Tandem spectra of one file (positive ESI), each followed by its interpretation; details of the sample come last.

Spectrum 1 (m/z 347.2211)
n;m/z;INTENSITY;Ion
1;81.0695;11;C6H9+
2;91.0539;4;
3;93.0697;10;C7H9+
4;95.0858;6;C7H11+
5;105.0689;8;C8H9+
6;121.0644;15;C8H9O+
7;121.1004;4;C9H13+
8;123.1162;100;C9H15+
9;124.1199;11;
10;134.0808;5;
11;149.0597;11;C9H9O2+ (C12H22O2 lost)
12;163.1468;4;
13;209.0802;5;C11H13O4+ (C10H18 lost)
14;285.1849;6;C19H25O2+ (C2H6O2 lost)
15;303.1958;5;C19H27O3+ (C2H4O lost)
16;313.1789;5;C20H25O3+ (CH6O lost)
17;328.1920;5;
18;331.1896;5;C20H27O4+ (CH4 lost)
19;345.2817;4;
20;347.2213;77;C21H31O4+ precursor
Which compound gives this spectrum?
C21H31O4+; most likely C21H30O4 as [M+H]+. No structure assigned. RT = 571 s

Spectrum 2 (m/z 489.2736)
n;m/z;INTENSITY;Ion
1;81.0699;2;C6H9+
2;93.0693;3;C7H9+
3;95.0853;13;C7H11+
4;107.0851;8;C8H11+
5;109.1007;9;C8H13+
6;119.0850;4;C9H11+
7;121.1009;17;C9H13+
8;123.1167;2;C9H15+
9;135.1165;16;C10H15+
10;136.1201;2;
11;147.1163;2;C11H15+
12;149.1320;5;C11H17+
13;160.0753;24;C10H10NO+
14;161.0788;2;
15;163.1479;7;C12H19+
16;189.1641;9;C14H21+
17;190.1671;2;
18;191.1790;27;C14H23+
19;192.1831;4;
20;237.1019;3;C15H13N2O+
21;251.1175;6;C16H15N2O+
22;253.0971;38;C15H13N2O2+
23;254.1010;7;
24;255.1108;2;C15H15N2O2+
25;279.1124;9;C17H15N2O2+
26;281.0918;2;C16H13N2O3+
27;281.1266;2;C17H17N2O2+
28;299.1024;5;C16H15N2O4+ (C14H22 lost)
29;307.1071;10;C18H15N2O3+ (C12H22O lost)
30;325.1177;15;C18H17N2O4+ (C12H20 lost)
31;326.1208;3;
32;328.2269;2;C21H30NO2+ (C9H7NO2 lost)
33;443.2702;3;C29H35N2O2+ (CH2O2 lost)
34;471.2646;5;C30H35N2O3+ (H2O lost)
35;472.2683;2;
36;489.2744;100;C30H37N2O4+ precursor
Which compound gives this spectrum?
Ion formula probably C30H37N2O4+. RT = 574 s

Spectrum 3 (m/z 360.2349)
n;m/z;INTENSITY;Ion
1;79.0539;4;C6H7+
2;82.0645;11;C5H8N+
3;85.0100;3;C4H5S+
4;91.0539;9;C7H7+
5;93.0695;6;C7H9+
6;99.0257;4;C5H7S+
7;105.0698;8;C8H9+
8;107.0852;3;C8H11+
9;117.0688;3;C9H9+
10;119.0855;3;C9H11+
11;131.0847;4;C10H11+
12;140.0527;4;C7H10NS+
13;148.1114;4;C10H14N+
14;152.0520;6;C8H10NS+
15;166.0679;4;C9H12NS+ (C13H22O lost)
16;301.2165;3;
17;360.2353;100;C22H34NOS+ precursor
Identity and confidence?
[M+H]+ of C22H33NOS; a weak lead is Curacin D, C=CCC(CCC=CC=CCCC=CC1CSC(C2CC2C)=N1)OC or something close to it. RT = 578 s.
Chance of each structure for C22H33NOS [M+H]+: Curacin D, C=CCC(CCC=CC=CCCC=CC1CSC(C2CC2C)=N1)OC, p=0.40 | C=CCC(O)CCC(C)=CC=CCCC=CC1CSC(C2CC2C)=N1, p=0.07 | C=CCC(CCC(C)=CC=CCCC=CC1CSC(C2CC2)=N1)OC, p=0.07 | CC12CCC(O)CC1CCC1C2CCC2(C)C(c3cscn3)CCC12, p=0.03 | something else, p=0.43

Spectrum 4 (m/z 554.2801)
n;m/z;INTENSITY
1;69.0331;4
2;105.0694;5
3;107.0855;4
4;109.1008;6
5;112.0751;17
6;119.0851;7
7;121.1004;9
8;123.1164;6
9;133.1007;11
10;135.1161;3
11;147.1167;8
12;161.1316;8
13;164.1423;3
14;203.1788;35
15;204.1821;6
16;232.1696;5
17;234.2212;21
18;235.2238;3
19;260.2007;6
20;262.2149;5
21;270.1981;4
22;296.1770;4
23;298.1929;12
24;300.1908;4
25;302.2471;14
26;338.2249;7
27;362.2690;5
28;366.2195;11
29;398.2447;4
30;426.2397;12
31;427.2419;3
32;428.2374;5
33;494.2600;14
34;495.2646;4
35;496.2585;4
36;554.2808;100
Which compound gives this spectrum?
Losses from the precursor: C2H4O2 to 494.2600. Low-mass fragments fit 164.1423 C11H18N+, 161.1316 C12H17+, 147.1167 C11H15+, 135.1161 C10H15+, 133.1007 C10H13+, 123.1164 C9H15+, 121.1004 C9H13+, 119.0851 C9H11+, 109.1008 C8H13+, 107.0855 C8H11+, 105.0694 C8H9+. RT = 581 s

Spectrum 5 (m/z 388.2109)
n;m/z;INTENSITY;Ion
1;91.0537;3;C7H7+
2;95.0854;6;C7H11+
3;105.0696;5;C8H9+
4;107.0853;2;C8H11+
5;109.1010;4;C8H13+
6;119.0482;3;C8H7O+
7;119.0853;14;C9H11+
8;121.1005;2;C9H13+
9;133.1009;7;C10H13+
10;147.0444;2;C9H7O2+
11;147.1166;5;C11H15+
12;152.0697;3;C8H10NO2+
13;157.0277;3;
14;161.1320;3;C12H17+
15;163.1477;3;C12H19+
16;175.0386;14;C10H7O3+
17;178.0495;5;C9H8NO3+
18;178.0857;6;C10H12NO2+
19;186.0548;7;C11H8NO2+
20;189.1635;19;C14H21+ (C8H9NO5 lost)
21;190.0500;4;C10H8NO3+ (C12H22O2 lost)
22;190.0866;2;C11H12NO2+ (C11H18O3 lost)
23;190.1664;4;
24;192.1021;4;C11H14NO2+ (C11H16O3 lost)
25;196.0605;3;C9H10NO4+ (C13H20O lost)
26;204.0652;19;C11H10NO3+ (C11H20O2 lost)
27;205.0690;2;
28;208.0608;4;C10H10NO4+ (C12H20O lost)
29;222.0758;7;C11H12NO4+ (C11H18O lost)
30;224.0916;6;C11H14NO4+ (C11H16O lost)
31;232.0607;16;C12H10NO4+ (C10H20O lost)
32;250.0712;2;C12H12NO5+ (C10H18 lost)
33;342.2061;2;C21H28NO3+ (CH2O2 lost)
34;360.2180;5;
35;386.2324;40;
36;388.2118;100;C22H30NO5+ precursor
What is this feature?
Ion formula probably C22H30NO5+. This spectrum alone may not be enough to confirm it. RT = 583 s

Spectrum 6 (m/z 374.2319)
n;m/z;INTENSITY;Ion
1;81.0696;2;
2;93.0694;5;C7H9+
3;95.0852;11;C7H11+
4;107.0851;10;C8H11+
5;109.1008;9;C8H13+
6;121.1007;18;C9H13+
7;123.1161;3;
8;135.1163;17;C10H15+
9;149.1321;5;C11H17+
10;191.1788;100;C14H23+ (C8H9NO4 lost)
11;192.1825;15;
12;374.2321;3;C22H32NO4+ precursor
What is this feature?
Ion formula probably C22H32NO4+. RT = 590 s

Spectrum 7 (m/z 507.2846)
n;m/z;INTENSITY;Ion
1;99.0442;2;
2;147.0676;5;
3;148.0741;3;
4;160.0752;100;C10H10NO+
5;161.0785;10;
6;175.0861;3;
7;177.1013;3;
8;184.0731;3;
9;507.2855;49;C30H39N2O5+ precursor
What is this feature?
Ion formula probably C30H39N2O5+. RT = 591 s

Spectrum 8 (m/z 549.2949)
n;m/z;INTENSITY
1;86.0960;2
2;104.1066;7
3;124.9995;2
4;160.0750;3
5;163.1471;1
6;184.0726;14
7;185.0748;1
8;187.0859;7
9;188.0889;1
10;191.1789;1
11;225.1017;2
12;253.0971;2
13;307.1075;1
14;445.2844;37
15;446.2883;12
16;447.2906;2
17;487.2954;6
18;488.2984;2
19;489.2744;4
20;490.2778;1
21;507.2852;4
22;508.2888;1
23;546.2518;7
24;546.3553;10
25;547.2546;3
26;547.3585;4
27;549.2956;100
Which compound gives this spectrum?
Losses from the precursor: C2H2O to 507.2852, C2H4O2 to 489.2744. Low-mass fragments fit 104.1066 C5H14NO+, 86.0960 C5H12N+. RT = 593 s

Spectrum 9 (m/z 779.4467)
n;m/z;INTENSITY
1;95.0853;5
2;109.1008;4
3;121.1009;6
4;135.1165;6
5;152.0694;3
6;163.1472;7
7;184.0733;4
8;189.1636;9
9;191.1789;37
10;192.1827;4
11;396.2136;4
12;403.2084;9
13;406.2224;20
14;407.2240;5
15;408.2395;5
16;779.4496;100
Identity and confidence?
Low-mass fragments fit 163.1472 C12H19+, 135.1165 C10H15+, 121.1009 C9H13+, 109.1008 C8H13+, 95.0853 C7H11+. RT = 604 s

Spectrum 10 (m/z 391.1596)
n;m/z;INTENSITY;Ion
1;79.0539;2;
2;81.0696;5;C6H9+
3;83.0857;2;
4;91.0540;41;C7H7+
5;92.0568;3;
6;93.0693;4;C7H9+
7;95.0846;4;C7H11+
8;98.0054;26;C4H4NS+
9;105.0694;10;C8H9+
10;107.0850;4;C8H11+
11;109.1007;10;C8H13+
12;115.0319;63;C4H7N2S+
13;116.0346;3;
14;117.0691;8;C9H9+
15;119.0845;4;C9H11+
16;121.1006;3;C9H13+
17;123.1162;10;C9H15+
18;125.0145;3;C7H6Cl+
19;128.0613;4;
20;129.0693;32;C10H9+
21;130.0734;2;
22;131.0844;9;C10H11+
23;135.1155;2;
24;143.0847;21;C11H11+
25;144.0880;2;
26;145.1011;4;C11H13+
27;157.1004;14;C12H13+
28;171.1167;5;C13H15+
29;191.1792;3;C14H23+ (C7H5ClN2OS lost)
30;213.1628;12;C16H21+ (C5H7ClN2OS lost)
31;241.1579;3;C17H21O+ (C4H7ClN2S lost)
32;355.1839;13;C21H27N2OS+ (HCl lost)
33;356.1868;3;
34;373.1519;2;
35;391.1599;100;C21H28ClN2OS+ precursor
Identity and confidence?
C21H28ClN2OS+; most likely C21H27ClN2OS as [M+H]+. No structure assigned. RT = 607 s

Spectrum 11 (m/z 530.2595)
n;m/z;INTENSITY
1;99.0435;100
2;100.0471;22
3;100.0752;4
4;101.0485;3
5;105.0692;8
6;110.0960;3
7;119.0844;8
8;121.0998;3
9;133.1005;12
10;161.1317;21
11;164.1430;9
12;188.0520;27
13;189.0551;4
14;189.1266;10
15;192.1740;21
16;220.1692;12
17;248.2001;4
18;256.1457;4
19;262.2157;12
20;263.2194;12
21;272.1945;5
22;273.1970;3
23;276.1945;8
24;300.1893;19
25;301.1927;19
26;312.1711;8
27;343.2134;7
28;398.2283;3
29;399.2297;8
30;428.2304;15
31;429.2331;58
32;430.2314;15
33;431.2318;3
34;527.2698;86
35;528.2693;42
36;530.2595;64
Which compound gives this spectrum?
Low-mass fragments fit 164.1430 C11H18N+, 161.1317 C12H17+, 133.1005 C10H13+, 119.0844 C9H11+, 105.0692 C8H9+. RT = 609 s

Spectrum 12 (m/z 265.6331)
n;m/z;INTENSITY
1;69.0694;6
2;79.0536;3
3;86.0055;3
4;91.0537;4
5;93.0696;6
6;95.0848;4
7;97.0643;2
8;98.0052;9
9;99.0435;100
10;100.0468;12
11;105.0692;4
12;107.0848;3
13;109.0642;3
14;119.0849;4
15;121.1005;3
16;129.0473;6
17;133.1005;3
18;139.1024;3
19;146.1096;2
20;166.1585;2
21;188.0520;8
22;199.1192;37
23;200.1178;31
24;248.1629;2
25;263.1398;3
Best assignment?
No confident match or formula. RT = 610 s

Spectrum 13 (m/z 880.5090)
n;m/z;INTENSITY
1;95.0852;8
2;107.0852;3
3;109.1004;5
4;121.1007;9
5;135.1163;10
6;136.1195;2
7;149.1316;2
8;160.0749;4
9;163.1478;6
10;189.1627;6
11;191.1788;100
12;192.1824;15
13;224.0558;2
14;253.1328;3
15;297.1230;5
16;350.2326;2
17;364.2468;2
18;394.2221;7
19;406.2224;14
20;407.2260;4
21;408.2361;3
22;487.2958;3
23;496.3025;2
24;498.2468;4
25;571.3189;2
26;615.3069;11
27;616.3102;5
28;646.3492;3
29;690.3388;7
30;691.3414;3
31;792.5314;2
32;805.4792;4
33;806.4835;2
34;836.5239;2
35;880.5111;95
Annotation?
Low-mass fragments fit 163.1478 C12H19+, 135.1163 C10H15+, 121.1007 C9H13+, 109.1004 C8H13+, 95.0852 C7H11+. RT = 614 s

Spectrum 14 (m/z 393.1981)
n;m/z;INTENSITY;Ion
1;91.0537;47;C7H7+
2;92.0572;4;
3;105.0693;12;C8H9+
4;115.0318;3;
5;119.0851;3;
6;120.0805;4;
7;129.0692;3;
8;161.1320;2;
9;173.0287;2;
10;188.0521;100;C11H10NS+
11;189.0554;12;
12;190.0487;4;
13;205.0786;21;C11H13N2S+ (C13H16O lost)
14;206.0817;3;
15;391.1601;5;
16;393.1991;84;C24H29N2OS+ precursor
Annotation?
Ion formula probably C24H29N2OS+. RT = 619 s

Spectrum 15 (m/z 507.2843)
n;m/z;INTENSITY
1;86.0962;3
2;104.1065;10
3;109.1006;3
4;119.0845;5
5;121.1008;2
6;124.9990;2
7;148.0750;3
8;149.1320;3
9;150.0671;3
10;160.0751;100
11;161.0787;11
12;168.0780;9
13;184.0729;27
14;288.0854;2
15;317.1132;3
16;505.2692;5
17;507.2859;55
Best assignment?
Formula candidates: C30H39N2O5+ 0.62. If right, neutral C30H38N2O5, [M+H]+. If C30H39N2O5+: fragment formulas: 160.0751 C10H10NO+, 119.0845 C9H11+, 104.1065 C5H14NO+. RT = 626 s

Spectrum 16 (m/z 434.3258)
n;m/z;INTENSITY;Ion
1;81.0696;4;C6H9+
2;91.0547;3;C7H7+
3;93.0687;4;C7H9+
4;95.0848;7;C7H11+
5;105.0696;5;C8H9+
6;107.0849;10;C8H11+
7;109.1007;5;C8H13+
8;119.0849;8;C9H11+
9;121.1008;8;C9H13+
10;123.1162;9;C9H15+
11;133.1004;4;C10H13+
12;135.1161;8;C10H15+
13;147.1160;3;C11H15+
14;163.1472;8;C12H19+
15;189.1629;4;C14H21+
16;193.1219;3;C12H17O2+
17;347.2576;4;C22H35O3+ (C4H9NO lost)
18;370.2028;3;
19;378.2998;13;C23H40NO3+ (C3H4O lost)
20;379.3039;3;
21;402.2270;11;
22;416.2414;5;
23;434.3260;100;C26H44NO4+ precursor
Identity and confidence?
Ion formula probably C26H44NO4+. RT = 631 s

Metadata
Organism: Dendrilla (sponge)
Sample metadata: material: frozen sponge tissue; method: C18 reversed phase, positive ESI, Bruker ImpactII Qq-TOF; extract: dichloromethane-methanol (1:1); setting: Solomon Islands
Study: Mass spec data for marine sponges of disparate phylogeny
Keywords: Marine sponge, Natural products
